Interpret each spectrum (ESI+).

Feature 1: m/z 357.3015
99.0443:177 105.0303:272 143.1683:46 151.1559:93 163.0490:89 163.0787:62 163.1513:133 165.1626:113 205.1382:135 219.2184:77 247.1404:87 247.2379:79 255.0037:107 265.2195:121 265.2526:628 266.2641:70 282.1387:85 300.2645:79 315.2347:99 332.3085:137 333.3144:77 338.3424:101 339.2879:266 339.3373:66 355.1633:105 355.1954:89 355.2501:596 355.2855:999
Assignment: Ion formula C21H41O4+; adduct and structure open. This scan alone may not settle the call. Retention 7.3 min.

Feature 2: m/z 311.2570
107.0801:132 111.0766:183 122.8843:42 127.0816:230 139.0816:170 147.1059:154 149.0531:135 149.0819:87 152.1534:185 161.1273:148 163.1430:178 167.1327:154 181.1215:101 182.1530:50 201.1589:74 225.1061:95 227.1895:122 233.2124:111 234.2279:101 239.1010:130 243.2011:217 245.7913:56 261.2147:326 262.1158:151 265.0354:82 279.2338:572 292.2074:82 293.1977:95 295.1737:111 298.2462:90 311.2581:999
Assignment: Tentative composition C19H35O3+. Much of the strong signal is not assigned to this ion. Retention 7.3 min.

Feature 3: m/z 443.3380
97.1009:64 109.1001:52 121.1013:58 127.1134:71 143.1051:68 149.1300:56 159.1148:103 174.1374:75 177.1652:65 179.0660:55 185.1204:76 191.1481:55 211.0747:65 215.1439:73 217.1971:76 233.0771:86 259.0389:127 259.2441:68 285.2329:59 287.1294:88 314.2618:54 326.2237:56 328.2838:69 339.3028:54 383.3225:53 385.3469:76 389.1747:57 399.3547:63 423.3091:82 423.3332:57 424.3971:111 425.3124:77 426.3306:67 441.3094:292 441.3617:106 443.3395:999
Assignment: Losses from the precursor: HF to 423.3332. By mass alone: 127.1134 C8H15O+, 97.1009 C7H13+. No confident formula. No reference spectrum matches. Retention 7.3 min.

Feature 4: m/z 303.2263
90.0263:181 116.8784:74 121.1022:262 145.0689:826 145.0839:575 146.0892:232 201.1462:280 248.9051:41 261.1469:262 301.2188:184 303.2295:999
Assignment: Tentative composition C18H32NaO2+. This ion alone may not settle the call. Much of the strong signal is not assigned to this ion. Retention 7.3 min.

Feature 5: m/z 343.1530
104.9792:58 105.0335:198[C7H5O+ benzoyl] 109.1028:55[C8H13+] 163.0754:999[C10H11O2+ (piece *CC(C)OC(=O)c1ccccc1)] 164.0826:213 213.0952:49 327.2825:45 341.0606:42
Assignment: Likely Di(propylene glycol) dibenzoate, CC(COCC(C)OC(=O)c1ccccc1)OC(=O)c1ccccc1 (C20H22O5, [M+H]+). This scan alone may not settle the call. (p = 0.76). Retention 7.5 min.
Candidates for C20H22O5 [M+H]+, with the chance of each: Di(propylene glycol) dibenzoate, CC(COCC(C)OC(=O)c1ccccc1)OC(=O)c1ccccc1: 76%; 2-(2-benzoyloxypropoxy)propyl benzoate, CC(COC(=O)c1ccccc1)OCC(C)OC(=O)c1ccccc1: 5%; 3-(3-benzoyloxypropoxy)propyl benzoate, O=C(OCCCOCCCOC(=O)c1ccccc1)c1ccccc1: 4%; something else: 15%

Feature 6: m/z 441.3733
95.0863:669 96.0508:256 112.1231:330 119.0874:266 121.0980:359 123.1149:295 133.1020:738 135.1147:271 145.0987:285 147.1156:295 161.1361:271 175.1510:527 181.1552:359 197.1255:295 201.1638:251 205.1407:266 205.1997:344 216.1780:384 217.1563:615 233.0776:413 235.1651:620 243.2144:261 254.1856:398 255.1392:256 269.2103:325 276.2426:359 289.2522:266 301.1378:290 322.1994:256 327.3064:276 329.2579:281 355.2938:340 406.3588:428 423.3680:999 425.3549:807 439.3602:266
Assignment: Tentative composition C30H49O2+. Much of the strong signal is not assigned to this ion. Retention 7.5 min.

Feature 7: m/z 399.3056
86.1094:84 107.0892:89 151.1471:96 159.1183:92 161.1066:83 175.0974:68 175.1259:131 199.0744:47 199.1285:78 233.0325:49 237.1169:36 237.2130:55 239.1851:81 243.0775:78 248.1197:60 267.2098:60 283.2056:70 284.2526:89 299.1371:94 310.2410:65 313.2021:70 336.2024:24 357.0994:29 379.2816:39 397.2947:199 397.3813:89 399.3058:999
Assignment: Tentative composition C23H43O5+. This scan alone may not settle the call. Retention 7.5 min.

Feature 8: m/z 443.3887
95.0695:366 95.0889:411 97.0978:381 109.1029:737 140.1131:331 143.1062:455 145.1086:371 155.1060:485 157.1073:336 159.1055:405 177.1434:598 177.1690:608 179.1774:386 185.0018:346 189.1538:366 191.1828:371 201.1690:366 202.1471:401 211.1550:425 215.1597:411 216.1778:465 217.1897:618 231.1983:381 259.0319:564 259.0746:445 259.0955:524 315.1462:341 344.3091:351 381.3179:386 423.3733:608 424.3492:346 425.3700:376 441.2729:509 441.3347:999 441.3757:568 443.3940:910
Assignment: Tentative composition C30H51O2+. This scan alone may not settle the call. Much of the strong signal is not assigned to this ion. Retention 7.5 min.

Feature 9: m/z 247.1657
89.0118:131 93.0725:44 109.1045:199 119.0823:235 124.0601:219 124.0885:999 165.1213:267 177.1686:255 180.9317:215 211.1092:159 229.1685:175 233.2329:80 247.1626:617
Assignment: The ion at 124.0885 would be the monomer if this is a proton-bound dimer. Tentative formulas, best first: C11H23N2O4+ (42% of fragment height). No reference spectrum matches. Retention 7.8 min.

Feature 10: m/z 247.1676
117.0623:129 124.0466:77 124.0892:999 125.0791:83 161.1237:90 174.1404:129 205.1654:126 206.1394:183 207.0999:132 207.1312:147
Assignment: Tentative composition C12H19N6+. This scan alone may not settle the call. Much of the strong signal is not assigned to this ion. Retention 7.6 min.

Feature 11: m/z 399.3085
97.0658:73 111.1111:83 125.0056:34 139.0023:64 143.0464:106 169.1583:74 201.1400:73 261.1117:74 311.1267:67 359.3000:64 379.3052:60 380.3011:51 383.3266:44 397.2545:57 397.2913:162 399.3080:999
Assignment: Tentative composition C23H43O5+. This scan alone may not settle the call. Retention 7.5 min.

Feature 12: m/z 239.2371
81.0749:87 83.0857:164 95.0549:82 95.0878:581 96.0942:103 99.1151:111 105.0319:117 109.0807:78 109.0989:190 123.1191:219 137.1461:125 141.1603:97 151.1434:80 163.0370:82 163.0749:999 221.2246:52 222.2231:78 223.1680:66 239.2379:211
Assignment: Ion formula C16H31O+; adduct and structure open. This scan alone may not settle the call. Much of the strong signal is not assigned to this ion. Retention 7.6 min.

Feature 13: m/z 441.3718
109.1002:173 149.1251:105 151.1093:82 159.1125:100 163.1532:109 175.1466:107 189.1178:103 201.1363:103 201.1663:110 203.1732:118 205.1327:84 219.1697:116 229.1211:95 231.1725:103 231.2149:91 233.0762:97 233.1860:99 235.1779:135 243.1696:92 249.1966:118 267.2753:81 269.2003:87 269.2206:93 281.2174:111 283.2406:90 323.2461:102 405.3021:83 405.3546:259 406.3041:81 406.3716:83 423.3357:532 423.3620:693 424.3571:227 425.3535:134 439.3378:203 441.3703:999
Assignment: Tentative composition C30H49O2+. Retention 7.6 min.

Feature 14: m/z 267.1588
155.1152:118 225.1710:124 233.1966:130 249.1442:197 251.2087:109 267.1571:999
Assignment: Tentative composition C15H23O4+. This scan alone may not settle the call. Retention 7.4 min.

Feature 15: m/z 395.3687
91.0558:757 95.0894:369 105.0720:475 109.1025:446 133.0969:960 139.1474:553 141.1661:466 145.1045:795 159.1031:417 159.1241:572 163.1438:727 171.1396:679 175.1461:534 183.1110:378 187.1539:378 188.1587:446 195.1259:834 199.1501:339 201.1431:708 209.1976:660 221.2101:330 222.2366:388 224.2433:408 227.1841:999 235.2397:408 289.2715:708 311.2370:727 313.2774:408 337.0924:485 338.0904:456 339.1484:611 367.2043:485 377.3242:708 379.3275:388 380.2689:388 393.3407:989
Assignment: By mass alone: 139.1474 C10H19+, 109.1025 C8H13+. No confident formula. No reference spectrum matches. Retention 7.7 min.

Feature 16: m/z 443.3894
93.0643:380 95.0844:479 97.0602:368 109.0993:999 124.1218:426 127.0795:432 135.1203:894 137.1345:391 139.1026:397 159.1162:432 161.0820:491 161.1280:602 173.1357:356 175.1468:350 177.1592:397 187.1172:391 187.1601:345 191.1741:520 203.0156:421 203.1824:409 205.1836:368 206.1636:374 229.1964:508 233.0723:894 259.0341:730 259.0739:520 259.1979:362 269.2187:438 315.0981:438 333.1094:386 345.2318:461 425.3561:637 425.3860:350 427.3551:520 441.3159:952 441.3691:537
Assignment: Tentative composition C30H51O2+. Much of the strong signal is not assigned to this ion. Retention 7.4 min.

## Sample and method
Source given for the study: environmental samples
Acquired on: maXis
Treatment: cadaver decomposition
Method: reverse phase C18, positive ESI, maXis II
Setting: temperate forest facility
Material: soil swab near human cadaver
Title: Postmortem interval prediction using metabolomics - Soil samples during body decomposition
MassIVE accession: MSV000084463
